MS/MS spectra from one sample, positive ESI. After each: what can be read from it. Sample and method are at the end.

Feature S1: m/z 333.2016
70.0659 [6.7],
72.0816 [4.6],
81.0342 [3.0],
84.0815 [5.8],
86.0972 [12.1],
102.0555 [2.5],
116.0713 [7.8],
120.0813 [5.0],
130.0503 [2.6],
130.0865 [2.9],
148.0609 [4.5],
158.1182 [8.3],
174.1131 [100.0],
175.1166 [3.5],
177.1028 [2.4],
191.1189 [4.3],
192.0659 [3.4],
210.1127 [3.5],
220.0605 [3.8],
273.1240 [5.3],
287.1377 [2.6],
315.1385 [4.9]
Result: Best ion formula, uncertain: C15H29N2O6+. Estimated probability 0.53. Retention time: 7.4 min.
Annotated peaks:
70.0659 C4H8N+
72.0816 C4H10N+
84.0815 C5H10N+
86.0972 C5H12N+
116.0713 C5H10NO2+
120.0813 C8H10N+
148.0609 C5H10NO4+ loss of C10H19NO2
158.1182 C8H16NO2+ loss of C7H13NO4
174.1131 C8H16NO3+ loss of C7H13NO3

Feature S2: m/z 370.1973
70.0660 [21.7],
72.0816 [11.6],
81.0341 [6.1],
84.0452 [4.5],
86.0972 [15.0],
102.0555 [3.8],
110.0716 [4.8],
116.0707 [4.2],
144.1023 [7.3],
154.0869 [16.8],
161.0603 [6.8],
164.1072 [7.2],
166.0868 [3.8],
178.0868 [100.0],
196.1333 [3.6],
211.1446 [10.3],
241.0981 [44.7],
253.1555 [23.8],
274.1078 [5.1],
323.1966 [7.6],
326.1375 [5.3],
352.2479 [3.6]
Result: Best ion formula, uncertain: C17H28N3O6+. Estimated probability 0.51. Retention time: 7.5 min.
Annotated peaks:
70.0660 C4H8N+
72.0816 C4H10N+
81.0341 C5H5O+
84.0452 C4H6NO+
86.0972 C5H12N+
110.0716 C5H8N3+
116.0707 C5H10NO2+
144.1023 C7H14NO2+
154.0869 C8H12NO2+
161.0603 C10H9O2+
164.1072 C10H14NO+
178.0868 C10H12NO2+ loss of C7H16N2O4
211.1446 C11H19N2O2+ loss of C6H9NO4
241.0981 C14H13N2O2+ loss of C3H15NO4
253.1555 C13H21N2O3+ loss of C4H7NO3
274.1078 C15H16NO4+ loss of C2H12N2O2

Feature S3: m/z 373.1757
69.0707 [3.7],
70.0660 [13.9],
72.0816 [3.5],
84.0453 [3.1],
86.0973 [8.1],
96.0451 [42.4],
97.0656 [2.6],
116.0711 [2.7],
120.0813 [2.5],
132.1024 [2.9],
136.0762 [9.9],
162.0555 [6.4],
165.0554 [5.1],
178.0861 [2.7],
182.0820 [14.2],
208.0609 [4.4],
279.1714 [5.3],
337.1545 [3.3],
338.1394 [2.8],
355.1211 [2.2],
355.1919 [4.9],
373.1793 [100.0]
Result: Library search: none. Formula candidates: C20H25N2O5+ (score 0.72, explains 88%). The first would be C20H24N2O5 as [M+H]+. Under C20H25N2O5+: fragments: 338.1394 C20H20NO4+, 208.0609 C10H10NO4+, 182.0820 C9H12NO3+, 178.0861 C10H12NO2+, 165.0554 C9H9O3+, 162.0555 C9H8NO2+, 136.0762 C8H10NO+, 132.1024 C6H14NO2+, 120.0813 C8H10N+, 116.0711 C5H10NO2+, 97.0656 C6H9O+, 96.0451 C5H6NO+, 86.0973 C5H12N+, 84.0453 C4H6NO+, 72.0816 C4H10N+, 70.0660 C4H8N+, 69.0707 C5H9+. Retention time: 7.5 min.

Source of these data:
Source given for the study: cereal vinegar sediment (food)
MS platform: Q Exactive HF-X
Method: positive mode, HSS T3, Q Exactive HF-X
Extract: 80% methanol
Material: cereal vinegar sediment
Title: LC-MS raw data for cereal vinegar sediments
Tags: cereal vinegar sediment, LC-MS
